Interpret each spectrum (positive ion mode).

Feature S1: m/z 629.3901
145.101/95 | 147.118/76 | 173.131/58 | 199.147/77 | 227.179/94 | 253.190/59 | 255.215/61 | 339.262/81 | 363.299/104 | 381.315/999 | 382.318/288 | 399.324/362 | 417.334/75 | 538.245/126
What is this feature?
Ion C33H57O11+, likely [M+H]+ of C33H56O11; structure open. Much of the strong signal is not assigned to this ion. Retention time: 5.0 min.

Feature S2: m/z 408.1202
230.035/24 | 258.032/236 <C14H9ClNO2+> | 259.034/39 | 260.031/60 <C10H11ClNO5+> | 286.025/999 <C12H11ClO6+•> | 287.029/129 | 288.024/279 | 289.024/24 | 318.053/106 <C16H13ClNO4+> | 319.049/21 | 320.052/27
What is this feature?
[M+H]+ of C20H22ClNO6; best candidate, uncertain: CCOC(=O)c1c(COCCO)nc(C)c(C(=O)OC)c1-c1ccccc1Cl. Estimated probability 0.60. Retention time: 5.0 min.
Possible structures for C20H22ClNO6 [M+H]+ (probability): CCOC(=O)c1c(COCCO)nc(C)c(C(=O)OC)c1-c1ccccc1Cl, p=60%; none of these, p=40%

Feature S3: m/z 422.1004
258.032/220 <C14H9ClNO2+> | 259.036/33 | 260.029/66 | 286.026/999 <C15H9ClNO3+> | 287.029/155 | 288.024/274 | 289.028/28 | 318.052/130 <C16H13ClNO4+> | 319.056/24 | 320.050/38 | 376.059/25 | 422.100/23 <C20H21ClNO7+ (precursor)>
What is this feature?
[M+H]+ of C20H20ClNO7, probably O-Des[2-aminoethyl]-O-carboxymethyl dehydroamlodipine, CCOC(=O)c1c(COCC(=O)O)nc(C)c(C(=O)OC)c1-c1ccccc1Cl. Estimated probability 0.88. Retention time: 5.0 min.
Possible structures for C20H20ClNO7 [M+H]+ (probability): O-Des[2-aminoethyl]-O-carboxymethyl dehydroamlodipine, CCOC(=O)c1c(COCC(=O)O)nc(C)c(C(=O)OC)c1-c1ccccc1Cl, p=88%; none of these, p=12%

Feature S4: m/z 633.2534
205.098/102 <C11H13N2O2+> | 255.114/122 <C15H15N2O2+> | 271.108/45 <C15H15N2O3+> | 284.139/49 <C16H18N3O2+> | 286.127/46 | 299.104/93 <C16H15N2O4+> | 299.139/999 <C17H19N2O3+> | 300.142/145 | 301.118/96 <C16H17N2O4+> | 327.134/98 <C18H19N2O4+> | 335.128/57 | 427.158/77 | 429.168/130 | 633.259/263 <C33H37N4O9+ (precursor)>
Identity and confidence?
Ion formula probably C33H37N4O9+. Estimated probability 0.66. Retention time: 5.3 min.

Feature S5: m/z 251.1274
93.036/25 | 121.028/84 <C7H5O2+> | 135.044/501 <C8H7O2+> | 136.047/50 | 139.039/540 <C7H7O3+> | 140.041/38 | 153.056/627 <C8H9O3+> | 154.059/42 | 191.101/26 | 209.117/999 <C12H17O3+> | 210.120/122
What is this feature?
Ion C14H19O4+, likely [M+H]+ of C14H18O4; structure open. Estimated probability 0.79. Retention time: 5.4 min.

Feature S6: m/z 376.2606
208.145/65 <C11H18N3O+> | 209.128/301 <C11H17N2O2+> | 210.127/53 <C12H18O3+•> | 218.130/98 | 219.112/53 <C12H15N2O2+> | 275.176/120 <C16H23N2O2+> | 276.180/27 | 292.203/280 <C16H26N3O2+> | 293.187/242 <C16H25N2O3+> | 294.186/35 <C20H24NO+> | 294.208/29 | 302.186/432 <C17H24N3O2+> | 303.189/42 | 376.259/999 <C21H34N3O3+ (precursor)>
Best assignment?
[M+H]+ of C21H33N3O3, probably CC(C)(C)C(=O)Nc1cc(NC(=O)C(C)(C)C)cc(NC(=O)C(C)(C)C)c1. Estimated probability 0.70. Retention time: 5.4 min.
Possible structures for C21H33N3O3 [M+H]+ (probability): CC(C)(C)C(=O)Nc1cc(NC(=O)C(C)(C)C)cc(NC(=O)C(C)(C)C)c1, p=70%; none of these, p=30%

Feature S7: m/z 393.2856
208.145/25 | 209.129/120 <C11H17N2O2+> | 210.123/26 | 218.132/36 | 275.173/56 <C16H23N2O2+> | 292.204/131 | 293.192/90 | 302.187/203 <C19H26O3+•> | 303.188/66 | 358.244/34 | 376.192/23 | 376.258/999 <C21H34N3O3+> | 377.264/175 | 378.263/27
Best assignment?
[M+NH4]+ of C21H33N3O3; best candidate, uncertain: CC(C)(C)C(=O)Nc1cc(NC(=O)C(C)(C)C)cc(NC(=O)C(C)(C)C)c1. Estimated probability 0.66. Retention time: 5.5 min.
Possible structures for C21H33N3O3 [M+NH4]+ (probability): CC(C)(C)C(=O)Nc1cc(NC(=O)C(C)(C)C)cc(NC(=O)C(C)(C)C)c1, p=66%; N-[3,5-bis(2-methylbutanoylamino)phenyl]-2-methylbutanamide, CCC(C)C(=O)Nc1cc(NC(=O)C(C)CC)cc(NC(=O)C(C)CC)c1, p=5%; none of these, p=29%

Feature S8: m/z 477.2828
135.117/120 <C10H15+> | 147.119/90 | 149.134/99 | 159.116/127 | 161.131/93 | 187.148/119 <C14H19+> | 189.161/122 | 201.161/192 | 205.158/86 <C14H21O+> | 227.183/91 | 257.226/106 <C19H29+> | 283.242/999 <C21H31+> | 284.243/143 | 301.252/408 <C21H33O+>
What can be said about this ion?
Ion formula probably C27H41O7+. Estimated probability 0.72. Retention time: 5.5 min.

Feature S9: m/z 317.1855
120.081/40 <C8H10N+> | 170.100/53 | 195.122/45 | 198.127/55 <C14H16N+> | 199.085/41 <C12H11N2O+> | 202.121/40 | 214.110/47 | 215.117/85 <C13H15N2O+> | 215.154/110 <C14H19N2+> | 228.127/113 <C14H16N2O+•> | 230.142/62 | 243.149/999 <C15H19N2O+> | 244.154/155 | 317.185/92
Annotation?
Tentatively CCC1=C(C)C(=O)NC1=Cc1[nH]c(C)c(CCC(=O)OC)c1C or a related isomer (C18H24N2O3, [M+H]+). Estimated probability 0.50. Retention time: 5.6 min.
Possible structures for C18H24N2O3 [M+H]+ (probability): CCC1=C(C)C(=O)NC1=Cc1[nH]c(C)c(CCC(=O)OC)c1C, p=17%; CCC1=C(C)C(=O)NC1=Cc1[nH]c(C)c(C)c1CCC(=O)OC, p=7%; none of these, p=76%

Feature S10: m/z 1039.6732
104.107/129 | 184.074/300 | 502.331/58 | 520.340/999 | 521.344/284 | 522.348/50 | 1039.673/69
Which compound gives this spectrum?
Ion formula probably C52H101N2O14P2+. Much of the strong signal is not assigned to this ion. Retention time: 6.4 min.

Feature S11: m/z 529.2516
131.071/74 <C6H11O3+> | 250.103/350 <C17H13FN+> | 251.105/76 | 276.119/282 <C19H15FN+> | 277.124/65 | 292.151/126 <C20H19FN+> | 336.140/100 | 350.156/107 | 368.167/332 | 369.172/93 | 410.214/999 | 411.216/277 | 436.193/298 | 437.198/105
What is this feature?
[M+H]+ of C32H33FN2O4, probably COC(=O)CC(O)CCn1c(-c2ccc(F)cc2)c(-c2ccccc2)c(C(=O)Nc2ccccc2)c1C(C)C. Class: Pyrroles. Estimated probability 0.76. Retention time: 6.5 min.
Possible structures for C32H33FN2O4 [M+H]+ (probability): COC(=O)CC(O)CCn1c(-c2ccc(F)cc2)c(-c2ccccc2)c(C(=O)Nc2ccccc2)c1C(C)C, p=76%; none of these, p=24%

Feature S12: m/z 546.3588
86.099/30 | 104.108/217 <C5H14NO+> | 125.001/58 | 146.981/79 | 184.074/999 | 185.078/66 | 258.112/29 | 339.292/65 <C21H39O3+> | 340.295/26 | 485.266/263 | 486.271/119 | 544.344/40 | 546.364/46
Annotation?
Probably LPC 20:3, C28H52NO7P, as [M+H]+. Estimated probability 0.71. Retention time: 6.7 min.

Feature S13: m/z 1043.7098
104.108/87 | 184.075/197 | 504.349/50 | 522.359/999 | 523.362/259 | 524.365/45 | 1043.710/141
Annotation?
The ion is C52H105N2O14P2+. Much of the strong signal is not assigned to this ion. Retention time: 6.7 min.

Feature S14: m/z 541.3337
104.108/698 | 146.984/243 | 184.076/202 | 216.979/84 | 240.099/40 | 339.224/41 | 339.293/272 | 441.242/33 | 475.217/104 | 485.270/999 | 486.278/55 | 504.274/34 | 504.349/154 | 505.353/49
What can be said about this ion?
Mass differences fit C4H8 to 485.270. By mass alone: 104.108 C5H14NO+. Retention time: 6.7 min.

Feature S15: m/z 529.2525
115.077/252 | 184.075/96 <C12H10NO+> | 320.145/380 | 321.148/136 | 337.205/72 | 346.129/77 | 351.165/98 | 352.170/688 | 353.177/129 | 394.220/999 <C25H29FNO2+> | 395.222/249 | 420.196/533 | 421.200/121 | 471.286/80
Identity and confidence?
Ion C32H34FN2O4+, likely [M+H]+ of C32H33FN2O4; structure open. Estimated probability 0.88. Retention time: 7.1 min.
Possible structures for C32H33FN2O4 [M+H]+ (probability): COC(=O)CCCCn1c(-c2ccc(F)cc2)c(-c2ccccc2)c(C(=O)Nc2ccc(O)cc2)c1C(C)C (in silico), p=11%; COC(=O)CCCCn1c(-c2ccc(F)cc2)c(-c2ccccc2)c(C(=O)Nc2ccccc2O)c1C(C)C (in silico), p=4%; none of these, p=85%

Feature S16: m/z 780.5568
146.983/179 <C2H5NaO4P+> | 184.074/999 | 185.078/23 | 575.505/50 | 597.489/105 | 598.491/46 | 721.484/60 | 722.486/32 | 723.493/20 | 780.555/74 <C42H80NNaO8P+ (precursor)>
Best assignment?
Ion formula probably C42H80NNaO8P+. Estimated probability 0.62. Retention time: 7.1 min.

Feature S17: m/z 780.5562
146.983/180 <C2H5NaO4P+> | 184.074/999 | 185.079/26 | 575.506/46 | 597.489/109 | 598.492/47 | 599.503/22 | 721.481/61 <C39H71NaO8P+> | 722.492/37 | 723.490/27 | 780.556/74 <C42H80NNaO8P+ (precursor)>
Annotation?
Ion formula probably C42H80NNaO8P+. Estimated probability 0.62. Retention time: 7.1 min.

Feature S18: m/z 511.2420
113.060/151 <C6H9O2+> | 238.105/300 | 250.103/481 <C17H13FN+> | 276.087/133 | 276.118/285 <C19H15FN+> | 280.153/141 | 290.134/133 <C20H17FN+> | 318.131/384 <C21H17FNO+> | 350.157/589 <C22H21FNO2+> | 351.158/133 | 392.203/999 | 393.207/254 | 418.182/722 | 419.186/250
Best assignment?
Ion formula probably C32H32FN2O3+. This scan alone may not settle the call. Estimated probability 0.69. Retention time: 7.1 min.
Possible structures (probability): COC(=O)CC(O)CCn1c(-c2ccc(F)cc2)c(-c2ccccc2)c(C(=O)Nc2ccccc2)c1C(C)C as [M+H-H2O]+, p=25%; CC(C)c1c(C(=O)Nc2ccccc2)c(-c2ccccc2)c(-c2ccc(F)cc2)n1CCC1CCC(=O)O1 as [M+H]+, p=8%; none of these, p=67%

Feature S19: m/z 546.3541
104.110/151 | 125.002/125 | 146.982/235 | 184.045/73 | 184.074/999 <C5H15NO4P+> | 185.077/86 | 285.283/58 | 337.200/53 | 338.211/68 <C15H33NO5P+> | 341.307/196 | 394.214/84 | 411.978/49 | 485.270/51 | 487.291/152
Identity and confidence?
Ion C28H53NO7P+, likely [M+H]+ of C28H52NO7P; structure open. Class: Glycerophospholipids. Estimated probability 0.74. Retention time: 7.1 min.

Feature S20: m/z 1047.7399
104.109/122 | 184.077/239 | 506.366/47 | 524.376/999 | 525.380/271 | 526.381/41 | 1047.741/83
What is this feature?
The ion is C52H109N2O14P2+. Much of the strong signal is not assigned to this ion. Retention time: 7.2 min.

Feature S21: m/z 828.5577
86.096/48 <C5H12N+> | 146.983/115 <C2H5NaO4P+> | 184.074/999 | 185.079/38 | 299.064/89 | 478.333/36 | 645.490/160 | 646.491/102 | 647.501/44 | 649.522/54 <C43H69O4+> | 769.485/93 | 770.482/54 | 771.490/29 | 828.553/68 <C46H80NNaO8P+ (precursor)>
Identity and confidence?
Ion formula probably C46H80NNaO8P+. Class: Glycerophospholipids. Estimated probability 0.89. Retention time: 7.3 min.

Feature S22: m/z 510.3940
86.099/89 | 104.107/676 <C5H14NO+> | 105.111/44 | 125.002/170 | 184.074/999 <C5H15NO4P+> | 185.077/50 | 258.039/29 | 264.270/28 | 319.199/30 | 337.207/134 | 338.212/47 | 339.225/32 | 478.333/87 | 510.393/182 <C26H57NO6P+ (precursor)>
Annotation?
Probably LPC O-18:0, C26H56NO6P, as [M+H]+. Estimated probability 0.75. Retention time: 7.5 min.

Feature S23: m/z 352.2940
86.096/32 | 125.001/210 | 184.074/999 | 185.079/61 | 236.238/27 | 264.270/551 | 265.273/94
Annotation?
Candidate ion formulas, none certain: C20H38N3O2+, score 0.12. Retention time: 7.6 min.

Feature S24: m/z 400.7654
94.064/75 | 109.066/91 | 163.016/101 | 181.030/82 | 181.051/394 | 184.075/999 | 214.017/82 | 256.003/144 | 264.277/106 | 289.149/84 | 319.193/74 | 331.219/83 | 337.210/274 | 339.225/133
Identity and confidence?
By mass alone: 109.066 C7H9O+. Retention time: 7.7 min.

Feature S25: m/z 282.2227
134.096/999 <C9H12N+> | 135.100/88 | 148.113/38 | 210.129/198 <C15H16N+> | 211.134/157 | 215.897/50 | 218.872/48 | 282.222/775 <C20H28N+ (precursor)>
Identity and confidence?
[M+H]+ of C20H27N; best candidate, uncertain: N-phenyl-4-(2,4,4-trimethylpentan-2-yl)aniline, CC(C)(C)CC(C)(C)c1ccc(Nc2ccccc2)cc1. Estimated probability 0.57. Retention time: 8.1 min.
Possible structures for C20H27N [M+H]+ (probability): N-phenyl-4-(2,4,4-trimethylpentan-2-yl)aniline, CC(C)(C)CC(C)(C)c1ccc(Nc2ccccc2)cc1, p=57%; DBDPA, CC(C)(C)c1ccc(Nc2ccc(C(C)(C)C)cc2)cc1, p=10%; 4-(2-methylheptan-2-yl)-N-phenylaniline, CCCCCC(C)(C)c1ccc(Nc2ccccc2)cc1, p=6%; none of these, p=27%

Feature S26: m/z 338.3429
93.072/455 | 95.087/522 | 97.066/507 <C6H9O+> | 100.076/516 <C5H10NO+> | 107.086/673 <C8H11+> | 109.101/708 <C8H13+> | 111.081/475 <C7H11O+> | 114.092/557 <C6H12NO+> | 121.102/850 | 135.117/999 <C10H15+> | 149.134/724 | 303.305/502 <C22H39+> | 321.318/378 | 338.342/674 <C22H44NO+ (precursor)>
Identity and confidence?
Ion C22H44NO+, likely [M+H]+ of C22H43NO; structure open. Class: Fatty Acyls. Estimated probability 0.97. Retention time: 9.1 min.

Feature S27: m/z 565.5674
281.297/175 <C18H37N2+> | 282.279/971 <C18H36NO+> | 283.282/176 | 284.282/34 | 299.306/204 <C18H39N2O+> | 309.326/99 <C20H41N2+> | 310.310/999 <C20H40NO+> | 311.317/116 | 312.317/44 | 327.340/154 | 328.339/26
Which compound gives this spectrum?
Likely N-[2-(hexadecanoylamino)ethyl]octadecanamide, CCCCCCCCCCCCCCCCCC(=O)NCCNC(=O)CCCCCCCCCCCCCCC or a close isomer (C36H72N2O2, [M+H]+). Estimated probability 0.73. Retention time: 9.4 min.
Possible structures for C36H72N2O2 [M+H]+ (probability): N-[2-(hexadecanoylamino)ethyl]octadecanamide, CCCCCCCCCCCCCCCCCC(=O)NCCNC(=O)CCCCCCCCCCCCCCC, p=73%; none of these, p=27%

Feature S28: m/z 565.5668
281.298/122 | 282.281/892 <C18H36NO+> | 283.284/144 | 284.285/33 | 299.304/75 <C18H39N2O+> | 309.325/104 <C20H41N2+> | 310.311/999 <C20H40NO+> | 311.312/243 | 327.333/176 | 329.345/22
Annotation?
Likely N-[2-(hexadecanoylamino)ethyl]octadecanamide, CCCCCCCCCCCCCCCCCC(=O)NCCNC(=O)CCCCCCCCCCCCCCC or a close isomer (C36H72N2O2, [M+H]+). Class: Fatty Acyls. Estimated probability 0.73. Retention time: 9.4 min.
Possible structures for C36H72N2O2 [M+H]+ (probability): N-[2-(hexadecanoylamino)ethyl]octadecanamide, CCCCCCCCCCCCCCCCCC(=O)NCCNC(=O)CCCCCCCCCCCCCCC, p=73%; none of these, p=27%

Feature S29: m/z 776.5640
86.097/28 | 146.983/372 | 184.074/999 <C5H15NO4P+> | 185.077/114 | 239.239/20 | 385.276/121 <C25H37O3+> | 386.277/23 | 392.296/22 | 465.236/24 | 575.508/134 | 597.490/259 | 721.480/165
What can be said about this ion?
Ion formula probably C45H79NO7P+. Retention time: 9.6 min.

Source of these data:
Organism: Homo sapiens
Mass spectrometer: maXis
Run details: material: plasma
Project: S aureus infection biomarkers
